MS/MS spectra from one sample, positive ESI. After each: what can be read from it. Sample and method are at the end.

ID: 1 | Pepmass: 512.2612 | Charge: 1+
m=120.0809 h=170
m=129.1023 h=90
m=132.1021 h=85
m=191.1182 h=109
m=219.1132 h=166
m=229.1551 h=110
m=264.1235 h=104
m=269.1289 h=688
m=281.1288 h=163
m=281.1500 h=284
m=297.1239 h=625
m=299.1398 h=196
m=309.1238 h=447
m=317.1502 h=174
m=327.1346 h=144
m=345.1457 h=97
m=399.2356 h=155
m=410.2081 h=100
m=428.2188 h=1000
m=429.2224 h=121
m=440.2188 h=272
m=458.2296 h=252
Ion C24H38N3O9+, likely [M+H]+ of C24H37N3O9; structure open. This scan alone may not settle the call. (p = 0.84). Eluted at 181 s.
Peaks: 458.2296 C24H32N3O6+ (loss of 3 H2O); 440.2188 C24H30N3O5+ (loss of H8O4); 428.2188 C23H30N3O5+ (loss of CH8O4); 410.2081 C23H28N3O4+; 317.1502 C17H21N2O4+; 281.1500 C14H21N2O4+; 281.1288 C17H17N2O2+; 269.1289 C16H17N2O2+; 264.1235 C14H18NO4+; 229.1551 C11H21N2O3+; 219.1132 C12H15N2O2+; 191.1182 C11H15N2O+; 132.1021 C6H14NO2+

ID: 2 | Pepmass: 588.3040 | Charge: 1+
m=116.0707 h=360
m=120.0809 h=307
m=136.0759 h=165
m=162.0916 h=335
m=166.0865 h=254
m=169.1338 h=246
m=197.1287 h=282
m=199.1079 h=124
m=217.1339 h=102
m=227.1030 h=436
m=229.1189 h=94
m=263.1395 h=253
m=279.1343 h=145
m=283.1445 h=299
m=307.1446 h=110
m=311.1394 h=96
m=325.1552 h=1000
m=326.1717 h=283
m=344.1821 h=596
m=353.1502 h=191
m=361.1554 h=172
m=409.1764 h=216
[M+H]+ of C29H41N5O8; a weak lead is CC(C)C(NC(=O)C1CCCN1)C(=O)NC(CCC(=O)O)C(=O)N1CCCC1C(=O)NC(Cc1ccccc1)C(=O)O or something close to it. (p = 0.51). Eluted at 186 s.
Peaks: 409.1764 C23H25N2O5+; 353.1502 C20H21N2O4+; 344.1821 C15H26N3O6+; 326.1717 C15H24N3O5+; 325.1552 C19H21N2O3+; 311.1394 C18H19N2O3+; 307.1446 C19H19N2O2+; 283.1445 C17H19N2O2+; 279.1343 C14H19N2O4+; 263.1395 C14H19N2O3+; 229.1189 C10H17N2O4+; 227.1030 C10H15N2O4+; 217.1339 C13H17N2O+; 199.1079 C9H15N2O3+; 197.1287 C10H17N2O2+; 169.1338 C9H17N2O+; 166.0865 C9H12NO2+; 162.0916 C10H12NO+; 136.0759 C8H10NO+; 116.0707 C5H10NO2+

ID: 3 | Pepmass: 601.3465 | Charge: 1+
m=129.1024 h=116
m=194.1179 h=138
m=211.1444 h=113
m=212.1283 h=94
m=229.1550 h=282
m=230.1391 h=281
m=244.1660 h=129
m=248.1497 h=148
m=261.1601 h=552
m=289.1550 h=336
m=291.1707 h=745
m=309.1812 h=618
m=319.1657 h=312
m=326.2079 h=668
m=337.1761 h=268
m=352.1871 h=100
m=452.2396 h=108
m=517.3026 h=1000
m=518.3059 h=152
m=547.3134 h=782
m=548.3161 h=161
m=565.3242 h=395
Ion C28H49N4O10+, likely [M+H]+ of C28H48N4O10; structure open. (p = 0.72). Eluted at 186 s.
Peaks: 565.3242 C28H45N4O8+ (loss of 2 H2O); 547.3134 C28H43N4O7+ (loss of 3 H2O); 452.2396 C22H34N3O7+; 352.1871 C17H26N3O5+; 337.1761 C17H25N2O5+; 326.2079 C16H28N3O4+; 319.1657 C17H23N2O4+; 309.1812 C16H25N2O4+; 291.1707 C16H23N2O3+; 289.1550 C16H21N2O3+; 261.1601 C15H21N2O2+; 248.1497 C11H22NO5+; 244.1660 C11H22N3O3+; 230.1391 C11H20NO4+; 229.1550 C11H21N2O3+; 212.1283 C11H18NO3+; 211.1444 C11H19N2O2+; 194.1179 C11H16NO2+

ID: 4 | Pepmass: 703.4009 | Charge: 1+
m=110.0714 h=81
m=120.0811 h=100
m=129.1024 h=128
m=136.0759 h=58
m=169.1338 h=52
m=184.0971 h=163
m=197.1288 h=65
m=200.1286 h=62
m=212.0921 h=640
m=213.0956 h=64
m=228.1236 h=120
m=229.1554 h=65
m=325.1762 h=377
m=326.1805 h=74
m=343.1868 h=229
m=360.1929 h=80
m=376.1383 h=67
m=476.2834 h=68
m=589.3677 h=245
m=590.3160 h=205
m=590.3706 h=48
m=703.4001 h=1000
Fragments with one fitting formula: 169.1338 C9H17N2O+, 136.0759 C8H10NO+, 110.0714 C5H8N3+. Tentative formulas, best first: C33H56N6NaO9+, score 0.09. Eluted at 189 s.

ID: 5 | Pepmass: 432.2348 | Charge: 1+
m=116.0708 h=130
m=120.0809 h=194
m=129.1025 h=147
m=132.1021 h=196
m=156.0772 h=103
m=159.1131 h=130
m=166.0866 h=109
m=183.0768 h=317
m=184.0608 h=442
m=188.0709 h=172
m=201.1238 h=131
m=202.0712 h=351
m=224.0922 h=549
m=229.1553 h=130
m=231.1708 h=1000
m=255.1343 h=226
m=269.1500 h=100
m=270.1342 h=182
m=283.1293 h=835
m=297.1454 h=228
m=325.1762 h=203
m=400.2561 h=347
Ion C19H34N3O8+, likely [M+H]+ of C19H33N3O8; structure open. (p = 0.87). Eluted at 192 s.
Peaks: 325.1762 C16H25N2O5+; 297.1454 C14H21N2O5+; 283.1293 C13H19N2O5+; 270.1342 C13H20NO5+; 269.1500 C13H21N2O4+; 255.1343 C12H19N2O4+; 231.1708 C11H23N2O3+; 229.1553 C11H21N2O3+; 224.0922 C11H14NO4+; 202.0712 C8H12NO5+; 201.1238 C9H17N2O3+; 188.0709 C11H10NO2+; 184.0608 C8H10NO4+; 183.0768 C8H11N2O3+; 166.0866 C9H12NO2+; 159.1131 C7H15N2O2+; 156.0772 C6H10N3O2+; 132.1021 C6H14NO2+; 116.0708 C5H10NO2+

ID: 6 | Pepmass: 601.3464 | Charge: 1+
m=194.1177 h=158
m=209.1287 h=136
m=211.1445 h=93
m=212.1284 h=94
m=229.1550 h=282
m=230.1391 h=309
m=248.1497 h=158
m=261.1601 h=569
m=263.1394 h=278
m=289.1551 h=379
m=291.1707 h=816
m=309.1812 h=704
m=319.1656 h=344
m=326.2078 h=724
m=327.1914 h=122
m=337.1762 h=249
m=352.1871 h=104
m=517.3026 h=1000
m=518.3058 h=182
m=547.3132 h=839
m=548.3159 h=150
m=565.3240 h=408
Ion C28H49N4O10+, likely [M+H]+ of C28H48N4O10; structure open. (p = 0.72). Eluted at 192 s.
Peaks: 565.3240 C28H45N4O8+ (loss of 2 H2O); 547.3132 C28H43N4O7+ (loss of 3 H2O); 352.1871 C17H26N3O5+; 337.1762 C17H25N2O5+; 327.1914 C16H27N2O5+; 326.2078 C16H28N3O4+; 319.1656 C17H23N2O4+; 309.1812 C16H25N2O4+; 291.1707 C16H23N2O3+; 289.1551 C16H21N2O3+; 263.1394 C14H19N2O3+; 261.1601 C15H21N2O2+; 248.1497 C11H22NO5+; 230.1391 C11H20NO4+; 229.1550 C11H21N2O3+; 212.1284 C11H18NO3+; 211.1445 C11H19N2O2+; 209.1287 C11H17N2O2+; 194.1177 C11H16NO2+

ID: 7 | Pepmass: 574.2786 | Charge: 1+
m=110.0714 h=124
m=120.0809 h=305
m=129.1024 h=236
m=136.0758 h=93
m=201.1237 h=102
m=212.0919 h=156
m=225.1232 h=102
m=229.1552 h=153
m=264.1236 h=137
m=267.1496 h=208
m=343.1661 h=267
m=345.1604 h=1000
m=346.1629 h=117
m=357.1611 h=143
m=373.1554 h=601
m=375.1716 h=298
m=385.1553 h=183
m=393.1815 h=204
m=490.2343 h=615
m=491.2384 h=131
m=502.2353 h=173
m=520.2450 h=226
Ion C29H40N3O9+, likely [M+H]+ of C29H39N3O9; structure open. (p = 0.70). Eluted at 193 s.
Structure candidates for C29H39N3O9 [M+H]+, most likely first: CC(C)C(NC(=O)C(Cc1ccccc1)NC(=O)C(Cc1ccccc1)NCC(=O)C(O)C(O)C(O)CO)C(=O)O (in silico) 0.12; none of these 0.88
Peaks: 520.2450 C29H34N3O6+ (loss of 3 H2O); 502.2353 C29H32N3O5+ (loss of H8O4); 490.2343 C28H32N3O5+ (loss of CH8O4); 393.1815 C23H25N2O4+; 343.1661 C19H23N2O4+; 267.1496 C17H19N2O+; 264.1236 C14H18NO4+; 229.1552 C11H21N2O3+; 225.1232 C11H17N2O3+; 212.0919 C10H14NO4+; 201.1237 C9H17N2O3+; 136.0758 C8H10NO+; 110.0714 C5H8N3+

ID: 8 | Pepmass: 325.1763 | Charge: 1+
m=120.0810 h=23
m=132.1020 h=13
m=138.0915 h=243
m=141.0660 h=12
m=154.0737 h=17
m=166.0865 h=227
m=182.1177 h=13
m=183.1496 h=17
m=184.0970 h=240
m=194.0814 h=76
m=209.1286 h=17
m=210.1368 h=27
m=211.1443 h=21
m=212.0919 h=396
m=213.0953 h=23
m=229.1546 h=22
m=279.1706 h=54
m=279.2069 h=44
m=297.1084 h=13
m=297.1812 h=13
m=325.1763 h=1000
Ion formula probably C16H25N2O5+. (p = 0.76). Eluted at 194 s.
Peaks: 325.1763 C16H25N2O5+ precursor; 279.1706 C15H23N2O3+ (loss of CH2O2); 229.1546 C11H21N2O3+ (loss of C5H4O2); 212.0919 C10H14NO4+; 211.1443 C11H19N2O2+; 209.1286 C11H17N2O2+; 194.0814 C10H12NO3+; 184.0970 C9H14NO3+; 183.1496 C10H19N2O+; 166.0865 C9H12NO2+; 138.0915 C8H12NO+

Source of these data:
Organism: Methylibium sp. YR605
Mass spectrometer: Q Exactive
Study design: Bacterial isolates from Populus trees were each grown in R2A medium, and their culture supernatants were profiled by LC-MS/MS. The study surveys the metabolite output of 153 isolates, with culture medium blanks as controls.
Sample: extract: methanol-water (1:1); medium: R2A; method: C18 reverse phase, positive mode, Q Exactive; material: culture supernatant; strain: Methylibium sp. YR605
Data set: Populus trees 153 microbial isolates
Keywords: Populus tree, Plant-microbiome
